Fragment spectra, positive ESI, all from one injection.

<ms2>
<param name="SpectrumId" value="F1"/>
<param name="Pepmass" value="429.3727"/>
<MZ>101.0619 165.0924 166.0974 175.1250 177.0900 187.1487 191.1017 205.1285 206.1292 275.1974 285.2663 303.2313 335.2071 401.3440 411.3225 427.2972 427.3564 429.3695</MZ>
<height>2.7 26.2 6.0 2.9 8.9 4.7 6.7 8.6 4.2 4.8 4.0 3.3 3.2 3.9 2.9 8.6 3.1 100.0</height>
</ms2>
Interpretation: The ion is C29H49O2+. tR 585 s.

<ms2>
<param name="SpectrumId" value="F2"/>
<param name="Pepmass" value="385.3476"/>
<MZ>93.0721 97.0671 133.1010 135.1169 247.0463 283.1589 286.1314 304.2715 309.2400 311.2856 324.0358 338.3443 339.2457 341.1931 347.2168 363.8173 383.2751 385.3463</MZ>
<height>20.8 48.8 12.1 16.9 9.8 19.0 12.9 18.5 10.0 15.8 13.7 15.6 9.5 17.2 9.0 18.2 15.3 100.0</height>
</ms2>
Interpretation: The ion is C27H45O+. A better scan would help confirm this. Much of the strong signal is not assigned to this ion. tR 566 s.

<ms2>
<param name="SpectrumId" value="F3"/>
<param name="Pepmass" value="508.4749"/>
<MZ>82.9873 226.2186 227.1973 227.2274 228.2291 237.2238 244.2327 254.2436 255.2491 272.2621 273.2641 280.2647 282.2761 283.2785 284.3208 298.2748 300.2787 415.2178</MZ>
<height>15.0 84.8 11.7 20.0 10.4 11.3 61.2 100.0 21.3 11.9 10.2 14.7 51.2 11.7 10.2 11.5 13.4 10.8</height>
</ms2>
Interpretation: Ion formula probably C32H62NO3+. A better scan would help confirm this. Much of the strong signal is not assigned to this ion. tR 588 s.

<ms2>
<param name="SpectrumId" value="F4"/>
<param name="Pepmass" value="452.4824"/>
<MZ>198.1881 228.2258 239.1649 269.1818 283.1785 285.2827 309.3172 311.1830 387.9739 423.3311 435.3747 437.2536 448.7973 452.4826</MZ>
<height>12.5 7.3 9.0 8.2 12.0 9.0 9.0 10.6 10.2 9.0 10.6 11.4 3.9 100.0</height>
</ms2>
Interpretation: Ion formula probably C30H62NO+. A better scan would help confirm this. tR 558 s.

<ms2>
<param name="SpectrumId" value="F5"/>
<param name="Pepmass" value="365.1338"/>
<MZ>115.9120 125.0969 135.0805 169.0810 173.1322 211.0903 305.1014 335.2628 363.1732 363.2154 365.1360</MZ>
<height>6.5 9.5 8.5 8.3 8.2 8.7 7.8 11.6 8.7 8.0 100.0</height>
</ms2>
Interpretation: Ion formula probably C20H22NaO5+. Another ion of the same compound would help confirm this. tR 591 s.

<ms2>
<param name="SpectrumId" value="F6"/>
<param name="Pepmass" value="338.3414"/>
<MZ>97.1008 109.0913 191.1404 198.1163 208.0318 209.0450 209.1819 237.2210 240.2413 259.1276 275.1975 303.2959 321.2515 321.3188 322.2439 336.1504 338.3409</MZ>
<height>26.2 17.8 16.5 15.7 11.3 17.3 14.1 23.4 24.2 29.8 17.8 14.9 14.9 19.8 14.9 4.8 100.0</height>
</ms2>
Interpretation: The ion is C22H44NO+. A better scan would help confirm this. tR 564 s.

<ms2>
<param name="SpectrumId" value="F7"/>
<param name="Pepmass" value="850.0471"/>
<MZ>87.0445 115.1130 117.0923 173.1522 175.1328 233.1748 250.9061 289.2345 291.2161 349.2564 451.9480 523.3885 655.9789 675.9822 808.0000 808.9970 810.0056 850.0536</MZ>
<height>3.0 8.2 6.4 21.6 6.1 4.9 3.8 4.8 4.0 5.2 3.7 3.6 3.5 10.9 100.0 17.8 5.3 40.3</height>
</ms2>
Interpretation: Mass differences fit C3H6 to 808.0000. Low-mass fragments fit 117.0923 C6H13O2+, 115.1130 C7H15O+. tR 567 s.

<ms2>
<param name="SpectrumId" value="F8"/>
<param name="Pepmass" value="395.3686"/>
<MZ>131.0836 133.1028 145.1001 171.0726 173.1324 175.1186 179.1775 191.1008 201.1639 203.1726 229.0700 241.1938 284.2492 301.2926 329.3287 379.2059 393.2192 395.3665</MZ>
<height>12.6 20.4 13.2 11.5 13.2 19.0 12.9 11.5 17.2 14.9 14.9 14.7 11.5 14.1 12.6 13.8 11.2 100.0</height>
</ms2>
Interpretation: Ion formula probably C29H47+. A better scan would help confirm this. Much of the strong signal is not assigned to this ion. tR 560 s.

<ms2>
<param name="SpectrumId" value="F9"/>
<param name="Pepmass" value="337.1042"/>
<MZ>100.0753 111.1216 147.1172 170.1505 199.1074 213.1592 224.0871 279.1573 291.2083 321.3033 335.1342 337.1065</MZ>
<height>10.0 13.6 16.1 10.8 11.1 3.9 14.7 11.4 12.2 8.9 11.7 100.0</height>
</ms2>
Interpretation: Ion formula probably C18H18NaO5+. A better scan would help confirm this. tR 575 s.

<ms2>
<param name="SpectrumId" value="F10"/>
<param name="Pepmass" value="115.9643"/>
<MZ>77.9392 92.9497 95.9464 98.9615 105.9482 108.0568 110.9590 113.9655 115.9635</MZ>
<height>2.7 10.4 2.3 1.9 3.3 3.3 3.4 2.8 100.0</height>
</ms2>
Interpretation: Reads as inorganic or metal-containing ion. A better scan would help confirm this. Confidence 0.75. tR 598 s.

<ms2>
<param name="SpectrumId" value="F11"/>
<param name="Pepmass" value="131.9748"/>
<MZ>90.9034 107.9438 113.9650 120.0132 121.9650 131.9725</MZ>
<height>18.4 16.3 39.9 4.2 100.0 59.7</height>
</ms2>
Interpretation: Reads as inorganic or metal-containing ion. Confidence 0.80. tR 600 s.

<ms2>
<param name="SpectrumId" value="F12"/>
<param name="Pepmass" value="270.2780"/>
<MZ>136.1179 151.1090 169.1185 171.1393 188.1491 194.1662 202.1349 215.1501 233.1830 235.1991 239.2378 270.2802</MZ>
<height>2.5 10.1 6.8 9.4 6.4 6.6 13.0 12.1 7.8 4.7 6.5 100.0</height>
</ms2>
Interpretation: Ion formula probably C17H36NO+. A better scan would help confirm this. tR 560 s.

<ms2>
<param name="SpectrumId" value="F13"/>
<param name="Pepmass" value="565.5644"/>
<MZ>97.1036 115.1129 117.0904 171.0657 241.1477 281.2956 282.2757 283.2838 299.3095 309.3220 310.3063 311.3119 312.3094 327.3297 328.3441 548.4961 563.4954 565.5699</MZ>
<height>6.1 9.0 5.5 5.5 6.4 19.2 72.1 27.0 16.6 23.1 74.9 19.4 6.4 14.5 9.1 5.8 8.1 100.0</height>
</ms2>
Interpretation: Ion formula probably C36H73N2O2+. Much of the strong signal is not assigned to this ion. tR 584 s.

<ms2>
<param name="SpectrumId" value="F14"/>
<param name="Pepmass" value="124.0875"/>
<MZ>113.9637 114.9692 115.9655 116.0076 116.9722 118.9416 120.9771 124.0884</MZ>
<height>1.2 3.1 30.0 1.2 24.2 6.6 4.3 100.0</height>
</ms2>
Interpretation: Reads as inorganic or metal-containing ion. Confidence 0.80. tR 598 s.

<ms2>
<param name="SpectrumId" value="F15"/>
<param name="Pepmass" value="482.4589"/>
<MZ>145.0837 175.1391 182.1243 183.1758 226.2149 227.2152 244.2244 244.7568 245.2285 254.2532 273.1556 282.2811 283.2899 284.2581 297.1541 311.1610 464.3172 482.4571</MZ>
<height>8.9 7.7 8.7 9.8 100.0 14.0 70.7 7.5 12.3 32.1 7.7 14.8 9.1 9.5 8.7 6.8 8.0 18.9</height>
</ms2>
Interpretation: The ion is C30H60NO3+. A better scan would help confirm this. tR 583 s.

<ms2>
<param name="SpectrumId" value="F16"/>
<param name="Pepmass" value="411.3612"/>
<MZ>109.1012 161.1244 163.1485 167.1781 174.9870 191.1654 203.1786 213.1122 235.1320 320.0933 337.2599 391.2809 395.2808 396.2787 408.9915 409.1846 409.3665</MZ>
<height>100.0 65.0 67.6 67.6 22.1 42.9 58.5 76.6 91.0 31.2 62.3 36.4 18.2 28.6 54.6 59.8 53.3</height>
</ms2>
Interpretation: Low-mass fragments fit 167.1781 C12H23+, 163.1485 C12H19+, 109.1012 C8H13+. tR 583 s.

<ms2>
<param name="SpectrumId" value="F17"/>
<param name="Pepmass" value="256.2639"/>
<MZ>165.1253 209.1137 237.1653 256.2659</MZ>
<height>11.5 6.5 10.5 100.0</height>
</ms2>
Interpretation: Ion formula probably C16H34NO+. tR 572 s.

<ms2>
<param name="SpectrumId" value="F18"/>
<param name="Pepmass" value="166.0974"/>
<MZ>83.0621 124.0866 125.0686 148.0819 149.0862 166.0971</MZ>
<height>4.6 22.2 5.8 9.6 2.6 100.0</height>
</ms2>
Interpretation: C8H12N3O+; most likely C8H11N3O as [M+H]+. No structure assigned. tR 595 s.

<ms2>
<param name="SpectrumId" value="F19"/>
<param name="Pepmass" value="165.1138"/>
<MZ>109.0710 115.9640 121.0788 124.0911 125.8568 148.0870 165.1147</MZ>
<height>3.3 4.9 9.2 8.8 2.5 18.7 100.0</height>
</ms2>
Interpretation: Ion formula probably C8H13N4+. tR 597 s.

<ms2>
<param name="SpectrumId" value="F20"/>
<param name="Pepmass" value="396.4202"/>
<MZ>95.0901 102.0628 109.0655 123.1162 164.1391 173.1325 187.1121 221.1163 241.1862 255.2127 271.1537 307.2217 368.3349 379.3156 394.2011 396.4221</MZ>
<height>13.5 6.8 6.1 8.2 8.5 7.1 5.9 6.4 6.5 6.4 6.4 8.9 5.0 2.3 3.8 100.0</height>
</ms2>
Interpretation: Ion formula probably C26H54NO+. A better scan would help confirm this. tR 568 s.

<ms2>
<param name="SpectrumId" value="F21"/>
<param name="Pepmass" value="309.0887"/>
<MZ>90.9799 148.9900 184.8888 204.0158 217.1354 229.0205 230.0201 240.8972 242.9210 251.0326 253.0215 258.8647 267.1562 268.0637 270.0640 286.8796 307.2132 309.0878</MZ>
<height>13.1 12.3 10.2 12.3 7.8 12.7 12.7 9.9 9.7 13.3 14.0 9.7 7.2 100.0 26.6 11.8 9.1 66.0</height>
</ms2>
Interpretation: Ion formula probably C17H14ClN4+. A better scan would help confirm this. Confidence 0.85. tR 597 s.
Assigned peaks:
268.0637 C15H11ClN3+ (loss of C2H3N)
309.0878 C17H14ClN4+ (precursor)

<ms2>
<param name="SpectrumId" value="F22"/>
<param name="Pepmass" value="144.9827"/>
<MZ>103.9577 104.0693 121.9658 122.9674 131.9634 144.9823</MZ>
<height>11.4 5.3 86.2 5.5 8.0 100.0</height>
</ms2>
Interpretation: Probably not a sample metabolite as such: chromium adduct ion, CrC2H7NO3+. Confidence 0.86. tR 585 s.

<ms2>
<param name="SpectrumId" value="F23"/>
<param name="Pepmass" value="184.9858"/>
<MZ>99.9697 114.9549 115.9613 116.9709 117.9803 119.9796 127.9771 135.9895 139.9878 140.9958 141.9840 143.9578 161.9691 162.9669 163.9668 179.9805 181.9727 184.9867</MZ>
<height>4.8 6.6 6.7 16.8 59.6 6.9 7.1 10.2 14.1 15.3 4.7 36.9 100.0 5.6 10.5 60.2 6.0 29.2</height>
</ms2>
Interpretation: Reads as inorganic or metal-containing ion. Confidence 0.80. tR 598 s.

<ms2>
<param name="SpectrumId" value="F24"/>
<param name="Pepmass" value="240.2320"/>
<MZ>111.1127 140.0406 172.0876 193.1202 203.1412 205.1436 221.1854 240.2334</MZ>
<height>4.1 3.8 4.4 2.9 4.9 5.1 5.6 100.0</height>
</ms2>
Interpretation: Ion formula probably C15H30NO+. A better scan would help confirm this. tR 572 s.

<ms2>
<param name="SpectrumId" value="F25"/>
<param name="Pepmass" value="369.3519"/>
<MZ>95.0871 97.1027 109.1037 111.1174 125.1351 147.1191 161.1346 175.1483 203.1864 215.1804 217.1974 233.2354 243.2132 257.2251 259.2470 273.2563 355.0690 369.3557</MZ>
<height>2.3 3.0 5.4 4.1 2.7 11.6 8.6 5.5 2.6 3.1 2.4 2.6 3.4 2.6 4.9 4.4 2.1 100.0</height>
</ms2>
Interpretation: Low-mass fragments fit 111.1174 C8H15+. tR 577 s.

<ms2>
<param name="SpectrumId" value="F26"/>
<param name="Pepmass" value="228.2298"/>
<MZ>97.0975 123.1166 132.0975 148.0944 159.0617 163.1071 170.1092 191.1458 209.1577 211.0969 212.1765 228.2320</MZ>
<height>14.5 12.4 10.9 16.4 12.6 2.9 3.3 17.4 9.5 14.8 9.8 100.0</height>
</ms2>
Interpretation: Ion formula probably C14H30NO+. A better scan would help confirm this. tR 580 s.

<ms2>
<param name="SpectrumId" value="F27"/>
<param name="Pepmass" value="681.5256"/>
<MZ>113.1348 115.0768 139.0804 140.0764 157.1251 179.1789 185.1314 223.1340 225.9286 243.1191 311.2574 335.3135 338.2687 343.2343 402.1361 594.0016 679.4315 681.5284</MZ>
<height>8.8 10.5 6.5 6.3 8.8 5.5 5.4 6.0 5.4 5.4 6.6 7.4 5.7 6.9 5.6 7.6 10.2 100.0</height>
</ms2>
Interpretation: Ion formula probably C38H74NaO8+. Another ion of the same compound would help confirm this. tR 580 s.

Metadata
Organism: Homo sapiens
Instrument: maXis
Preparation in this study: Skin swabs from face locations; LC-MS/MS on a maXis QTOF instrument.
Sample metadata: treatment: Colgate facial cleanser; time: day 1, 24 hours after first use; material: facial skin swab
Study: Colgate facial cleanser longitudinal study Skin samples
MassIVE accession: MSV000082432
